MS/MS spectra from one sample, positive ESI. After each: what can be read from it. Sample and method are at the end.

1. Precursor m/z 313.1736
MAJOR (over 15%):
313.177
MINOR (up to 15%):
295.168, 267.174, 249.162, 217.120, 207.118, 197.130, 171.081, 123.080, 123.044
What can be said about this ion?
Unknown. It comes off at 6.4 min.

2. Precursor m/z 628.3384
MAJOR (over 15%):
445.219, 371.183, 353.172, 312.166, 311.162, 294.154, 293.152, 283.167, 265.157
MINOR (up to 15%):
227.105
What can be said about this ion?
Ranked ion formulas (unconfirmed): C35H51NO7P+ 0.19. It comes off at 6.6 min.

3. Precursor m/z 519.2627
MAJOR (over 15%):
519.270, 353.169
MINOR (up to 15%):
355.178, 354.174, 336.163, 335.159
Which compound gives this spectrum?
Ranked ion formulas (unconfirmed): C25H45O7P2+ 0.13. It comes off at 6.7 min.

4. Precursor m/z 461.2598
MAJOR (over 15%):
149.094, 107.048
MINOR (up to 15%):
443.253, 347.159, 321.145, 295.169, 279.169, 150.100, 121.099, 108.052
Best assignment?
Ranked ion formulas (unconfirmed): C20H37N4O8+ 0.15. It comes off at 6.7 min.

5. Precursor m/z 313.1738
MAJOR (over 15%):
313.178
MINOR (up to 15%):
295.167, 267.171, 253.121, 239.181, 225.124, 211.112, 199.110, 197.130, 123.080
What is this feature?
Ranked ion formulas (unconfirmed): C15H25N2O5+ 0.67. The first would be C15H24N2O5 as [M+H]+. Under C15H25N2O5+: main product ions: 295.167 C15H23N2O4+, 267.171 C14H23N2O3+, 225.124 C11H17N2O3+, 199.110 C14H15O+, 123.080 C8H11O+. It comes off at 7.1 min.

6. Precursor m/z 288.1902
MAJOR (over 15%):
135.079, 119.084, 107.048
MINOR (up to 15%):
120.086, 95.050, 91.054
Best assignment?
Ranked ion formulas (unconfirmed): C13H26N3O4+ 0.45. It comes off at 7.3 min.

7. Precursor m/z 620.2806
MAJOR (over 15%):
454.190, 453.188, 394.168, 393.165
MINOR (up to 15%):
455.190, 451.186 [C30H27O4+ loss of C3H16NNaO5], 395.169, 365.172, 333.144, 311.161
Best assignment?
Ion formula probably C33H43NNaO9+. Another ion of the same compound would help confirm this. Estimated probability 0.74. It comes off at 7.3 min.

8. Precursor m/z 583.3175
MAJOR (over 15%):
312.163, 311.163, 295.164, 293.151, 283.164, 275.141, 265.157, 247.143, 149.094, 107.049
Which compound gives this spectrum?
Unknown. It comes off at 7.4 min.

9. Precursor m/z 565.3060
MAJOR (over 15%):
565.302, 563.293, 312.161, 311.162, 294.156, 293.153 [C20H21O2+], 265.159 [C19H21O+], 227.102 [C10H15N2O4+], 149.095 [C10H13O+], 107.049 [C7H7O+]
Annotation?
Ion formula probably C29H45N2O9+. Another ion of the same compound would help confirm this. Estimated probability 0.55. It comes off at 7.5 min.

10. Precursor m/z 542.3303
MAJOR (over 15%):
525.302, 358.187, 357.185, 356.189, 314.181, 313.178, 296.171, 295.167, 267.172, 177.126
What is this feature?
Ranked ion formulas (unconfirmed): C32H48NO4S+ 0.14. Precursor loses NH3 to 525.302. It comes off at 7.5 min.

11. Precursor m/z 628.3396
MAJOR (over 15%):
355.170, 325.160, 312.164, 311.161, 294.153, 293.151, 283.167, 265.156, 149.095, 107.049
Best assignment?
Ranked ion formulas (unconfirmed): C35H51NO7P+ 0.15. It comes off at 7.5 min.

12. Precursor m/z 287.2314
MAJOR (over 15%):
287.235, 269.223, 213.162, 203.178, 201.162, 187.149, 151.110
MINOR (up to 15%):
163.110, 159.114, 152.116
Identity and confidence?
Ranked ion formulas (unconfirmed): C15H31N2O3+ 0.88. The first would be C15H30N2O3 as [M+H]+. Under C15H31N2O3+: main product ions: 269.223 C15H29N2O2+, 213.162 C11H21N2O2+, 187.149 C14H19+, 159.114 C7H15N2O2+, 151.110 C10H15O+. Precursor loses H2O to 269.223. It comes off at 7.7 min.

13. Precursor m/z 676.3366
MAJOR (over 15%):
493.218, 371.182, 353.173 [C22H25O4+], 312.166, 311.162 [C20H23O3+], 294.155, 293.152 [C20H21O2+], 283.167 [C19H23O2+], 265.156 [C19H21O+], 105.033 [C7H5O+]
What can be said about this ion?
Ion formula probably C35H50NO12+. A better scan would help confirm this. Estimated probability 0.52. It comes off at 7.9 min.

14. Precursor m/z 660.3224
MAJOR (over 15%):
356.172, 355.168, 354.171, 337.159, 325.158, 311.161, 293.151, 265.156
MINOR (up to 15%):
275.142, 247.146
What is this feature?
Ranked ion formulas (unconfirmed): C31H50NO14+ 0.24. It comes off at 8.0 min.

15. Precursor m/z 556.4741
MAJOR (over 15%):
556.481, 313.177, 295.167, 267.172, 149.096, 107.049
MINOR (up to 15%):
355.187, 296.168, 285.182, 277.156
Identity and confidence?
Ranked ion formulas (unconfirmed): C36H62NO3+ 0.53. The first would be C36H61NO3 as [M+H]+. Under C36H62NO3+: peaks explained: 295.167 C20H23O2+, 285.182 C19H25O2+, 277.156 C20H21O+, 267.172 C19H23O+, 149.096 C10H13O+, 107.049 C7H7O+. It comes off at 8.0 min.

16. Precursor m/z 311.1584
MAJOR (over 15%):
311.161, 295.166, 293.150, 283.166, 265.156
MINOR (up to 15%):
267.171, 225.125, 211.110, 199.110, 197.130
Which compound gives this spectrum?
Ranked ion formulas (unconfirmed): C15H23N2O5+ 0.71; C13H28O6P+ 0.25. The first would be C15H22N2O5 as [M+H]+. Under C15H23N2O5+: peaks explained: 293.150 C15H21N2O4+, 283.166 C14H23N2O4+, 267.171 C14H23N2O3+, 265.156 C14H21N2O3+, 225.125 C11H17N2O3+, 197.130 C10H17N2O2+. Precursor loses H2O to 293.150. It comes off at 8.1 min.

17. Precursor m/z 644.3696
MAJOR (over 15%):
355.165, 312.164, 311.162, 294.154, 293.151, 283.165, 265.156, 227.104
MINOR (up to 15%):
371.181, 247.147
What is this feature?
Ranked ion formulas (unconfirmed): C29H60NO10P2+ 0.16. It comes off at 8.1 min.

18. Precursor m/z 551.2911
MAJOR (over 15%):
385.197, 312.165, 311.162, 294.155, 293.151, 275.141, 265.157, 227.104, 149.095, 107.049 [C7H7O+]
Identity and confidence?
Ion formula probably C31H44NaO7+. Another ion of the same compound would help confirm this. Estimated probability 0.56. It comes off at 8.2 min.

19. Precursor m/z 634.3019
MAJOR (over 15%):
634.304 [precursor], 468.205, 467.201 [C27H31O7+ loss of C9H13NO2], 407.181 [C25H27O5+], 393.166 [C24H25O5+], 311.161 [C20H23O3+]
MINOR (up to 15%):
408.182, 333.144 [C22H21O3+], 293.151 [C20H21O2+], 149.095 [C10H13O+]
What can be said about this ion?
Ion formula probably C36H44NO9+. A better scan would help confirm this. Estimated probability 0.63. It comes off at 8.2 min.

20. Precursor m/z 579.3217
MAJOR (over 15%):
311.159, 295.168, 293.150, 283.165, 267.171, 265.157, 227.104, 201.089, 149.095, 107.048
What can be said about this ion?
Ranked ion formulas (unconfirmed): C35H48O5P+ 0.12. It comes off at 8.3 min.

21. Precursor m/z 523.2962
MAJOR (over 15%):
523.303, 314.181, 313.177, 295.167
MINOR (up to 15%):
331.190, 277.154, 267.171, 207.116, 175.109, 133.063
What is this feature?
Ranked ion formulas (unconfirmed): C32H44O4P+ 0.13. It comes off at 8.3 min.

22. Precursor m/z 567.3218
MAJOR (over 15%):
399.220 [C24H31O5+ loss of C8H17NaO2], 357.184 [C16H30NaO7+], 312.164, 311.159 [C18H24NaO3+], 295.169, 293.150, 283.169, 265.158, 227.109 [C15H15O2+], 151.110
Which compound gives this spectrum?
Ion formula probably C32H48NaO7+. Another ion of the same compound would help confirm this. Estimated probability 0.73. It comes off at 8.4 min.

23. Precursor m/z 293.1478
MAJOR (over 15%):
293.148 [precursor], 275.140 [C15H19N2O3+ loss of H2O], 265.156 [C14H21N2O3+ loss of CO], 247.144 [C14H19N2O2+ loss of CH2O2]
MINOR (up to 15%):
251.140 [C13H19N2O3+ loss of C2H2O], 223.144 [C12H19N2O2+ loss of C3H2O2], 223.108 [C11H15N2O3+ loss of C4H6O], 211.107 [C10H15N2O3+ loss of C5H6O], 207.117, 171.078
What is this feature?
Ion formula probably C15H21N2O4+. This spectrum alone may not be enough to confirm it. Estimated probability 0.53. It comes off at 8.4 min.

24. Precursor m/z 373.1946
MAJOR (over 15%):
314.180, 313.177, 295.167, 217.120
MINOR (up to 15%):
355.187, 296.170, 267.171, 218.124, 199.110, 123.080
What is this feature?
Ranked ion formulas (unconfirmed): C17H29N2O7+ 0.32. It comes off at 8.4 min.

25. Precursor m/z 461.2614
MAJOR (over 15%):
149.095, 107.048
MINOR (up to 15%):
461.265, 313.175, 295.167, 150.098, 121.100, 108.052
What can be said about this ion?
Ranked ion formulas (unconfirmed): C25H37N2O6+ 0.18; C20H37N4O8+ 0.09. It comes off at 8.5 min.

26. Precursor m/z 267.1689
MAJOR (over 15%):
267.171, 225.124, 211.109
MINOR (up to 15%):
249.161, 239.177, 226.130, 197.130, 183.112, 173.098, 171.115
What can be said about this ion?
Ranked ion formulas (unconfirmed): C14H23N2O3+ 0.73; C14H28KO2+ 0.09. The first would be C14H22N2O3 as [M+H]+. Under C14H23N2O3+: peaks explained: 249.161 C14H21N2O2+, 239.177 C13H23N2O2+, 225.124 C11H17N2O3+, 211.109 C10H15N2O3+, 197.130 C10H17N2O2+, 183.112 C9H15N2O2+, 171.115 C13H15+. It comes off at 8.6 min.

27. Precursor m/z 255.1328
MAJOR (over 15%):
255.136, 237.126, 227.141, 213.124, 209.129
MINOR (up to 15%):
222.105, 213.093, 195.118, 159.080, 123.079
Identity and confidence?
Ranked ion formulas (unconfirmed): C10H24O5P+ 0.10; C15H20NaO2+ 0.08. It comes off at 8.6 min.

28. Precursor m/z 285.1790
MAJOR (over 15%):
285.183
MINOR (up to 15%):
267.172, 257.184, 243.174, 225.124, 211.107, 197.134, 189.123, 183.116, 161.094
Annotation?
Ranked ion formulas (unconfirmed): C14H25N2O4+ 0.66. The first would be C14H24N2O4 as [M+H]+. Under C14H25N2O4+: fragment formulas: 267.172 C14H23N2O3+, 257.184 C13H25N2O3+, 225.124 C11H17N2O3+, 211.107 C10H15N2O3+, 189.123 C8H17N2O3+, 161.094 C11H13O+. Precursor loses CO to 257.184. It comes off at 8.6 min.

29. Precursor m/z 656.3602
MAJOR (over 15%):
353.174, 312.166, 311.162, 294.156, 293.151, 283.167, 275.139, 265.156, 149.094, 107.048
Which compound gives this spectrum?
Ranked ion formulas (unconfirmed): C33H54NO12+ 0.09. It comes off at 8.6 min.

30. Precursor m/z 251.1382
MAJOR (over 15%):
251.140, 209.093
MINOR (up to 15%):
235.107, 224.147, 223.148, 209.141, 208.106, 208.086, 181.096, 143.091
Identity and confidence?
Ranked ion formulas (unconfirmed): C13H19N2O3+ 0.73; C11H24O4P+ 0.13. The first would be C13H18N2O3 as [M+H]+. Under C13H19N2O3+: fragment formulas: 235.107 C12H15N2O3+, 209.093 C10H13N2O3+, 181.096 C9H13N2O2+. It comes off at 8.6 min.

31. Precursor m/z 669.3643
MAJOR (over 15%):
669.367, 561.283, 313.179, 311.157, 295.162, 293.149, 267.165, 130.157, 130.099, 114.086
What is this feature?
By mass alone: 130.157 C8H20N+. It comes off at 8.7 min.

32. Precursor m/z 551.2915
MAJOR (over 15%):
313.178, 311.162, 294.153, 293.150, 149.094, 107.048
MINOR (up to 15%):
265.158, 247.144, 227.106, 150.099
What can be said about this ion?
Ranked ion formulas (unconfirmed): C33H40N2NaO4+ 0.18. It comes off at 8.7 min.

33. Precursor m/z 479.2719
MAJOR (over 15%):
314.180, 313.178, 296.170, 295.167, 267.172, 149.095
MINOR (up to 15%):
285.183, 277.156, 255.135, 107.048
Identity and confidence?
Ranked ion formulas (unconfirmed): C25H39N2O7+ 0.17. It comes off at 8.8 min.

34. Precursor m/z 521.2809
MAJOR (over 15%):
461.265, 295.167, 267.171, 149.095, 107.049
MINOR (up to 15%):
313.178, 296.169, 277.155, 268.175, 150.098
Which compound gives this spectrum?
Ranked ion formulas (unconfirmed): C22H41N4O10+ 0.18. It comes off at 8.8 min.

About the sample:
Sample origin: Euphorbia lathyris
MS platform: Maxis II q-TOF
Preparation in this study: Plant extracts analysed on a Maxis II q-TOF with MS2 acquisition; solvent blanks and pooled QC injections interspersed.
Sample metadata: material: stem
Dataset: Various plant parts
Tags: Euphorbia, LC-MS
Accession: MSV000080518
